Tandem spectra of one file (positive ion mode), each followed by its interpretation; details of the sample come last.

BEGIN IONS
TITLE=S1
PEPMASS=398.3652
309.2785 49 C20H37O2+ loss of C4H11NO
310.2818 9
324.3260 2
398.3624 100 C24H48NO3+ precursor
END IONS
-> [M]+ of C24H48NO3; a weak lead is CCCCCCCCC=CCCCCCCCC(=O)OCC[N+](C)(C)CCO or something close to it. Likely class: Fatty Acyls. (p = 0.58). Retention time: 382 s.
Structure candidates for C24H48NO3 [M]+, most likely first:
  CCCCCCCCC=CCCCCCCCC(=O)OCC[N+](C)(C)CCO: 0.58
  other: 0.42

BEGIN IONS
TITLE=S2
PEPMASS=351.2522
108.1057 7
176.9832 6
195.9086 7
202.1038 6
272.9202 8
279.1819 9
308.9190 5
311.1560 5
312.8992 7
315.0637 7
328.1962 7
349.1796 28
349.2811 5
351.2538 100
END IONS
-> Composition C19H36NaO4+; not identified further. Another ion of the same compound would help confirm this. Retention time: 403 s.

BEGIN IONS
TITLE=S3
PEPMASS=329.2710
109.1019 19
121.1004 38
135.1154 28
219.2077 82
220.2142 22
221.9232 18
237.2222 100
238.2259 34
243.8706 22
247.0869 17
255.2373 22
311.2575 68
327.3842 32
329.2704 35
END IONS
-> Likely the lipid MG 16:1 (C19H36O4, [M+H]+). Retention time: 407 s.

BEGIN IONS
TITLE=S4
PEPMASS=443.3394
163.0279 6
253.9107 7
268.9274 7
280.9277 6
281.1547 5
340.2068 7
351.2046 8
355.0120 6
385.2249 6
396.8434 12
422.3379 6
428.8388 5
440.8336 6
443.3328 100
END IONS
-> Best ion formula, uncertain: C23H48NaO6+. Another ion of the same compound would help confirm this. Retention time: 408 s.

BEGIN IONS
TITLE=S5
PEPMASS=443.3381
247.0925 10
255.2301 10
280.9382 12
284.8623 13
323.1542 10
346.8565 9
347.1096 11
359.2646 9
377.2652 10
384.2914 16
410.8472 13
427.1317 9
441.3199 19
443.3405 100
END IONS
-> Best ion formula, uncertain: C23H48NaO6+. Another ion of the same compound would help confirm this. Retention time: 410 s.

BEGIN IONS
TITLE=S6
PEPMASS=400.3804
255.2438 7
258.1542 5
261.0398 5
263.0837 6
302.8978 5
309.2809 8
310.9051 5
311.2953 94 C20H39O2+ loss of C4H11NO
311.9113 5
312.2965 18
363.3789 6
375.1399 6
385.2927 5
400.3771 100 C24H50NO3+ precursor
END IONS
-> Best ion formula, uncertain: C24H50NO3+. (p = 0.59). Retention time: 411 s.

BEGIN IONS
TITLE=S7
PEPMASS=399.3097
203.9438 3
218.0986 2
251.0749 3
283.2766 3
300.0065 3
302.9077 3
307.3572 5
311.2945 28 C20H39O2+ loss of CH5NaO3
311.9107 3
312.2979 6
319.0936 3
353.8706 3
369.3895 4
399.3059 100 C21H44NaO5+ precursor
END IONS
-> [M+Na]+ of C21H44O5; a weak lead is 2-[2-[2-(2-tridecoxyethoxy)ethoxy]ethoxy]ethanol, CCCCCCCCCCCCCOCCOCCOCCOCCO or something close to it. Another ion of the same compound would help confirm this. (p = 0.51). Retention time: 417 s.

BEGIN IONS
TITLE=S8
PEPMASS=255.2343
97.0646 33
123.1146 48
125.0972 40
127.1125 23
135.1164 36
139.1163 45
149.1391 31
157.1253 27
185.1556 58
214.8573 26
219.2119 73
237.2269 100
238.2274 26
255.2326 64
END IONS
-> Best ion formula, uncertain: C16H31O2+. Retention time: 427 s.

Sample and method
Organism: Homo sapiens
Mass spectrometer: maXis
Method: C18 reverse phase, ESI positive, maXis
Extract: ethanol-water 1:1
Material: facial skin swab
Clinical group: healthy
Data set: Shiseido skin samples
Accession: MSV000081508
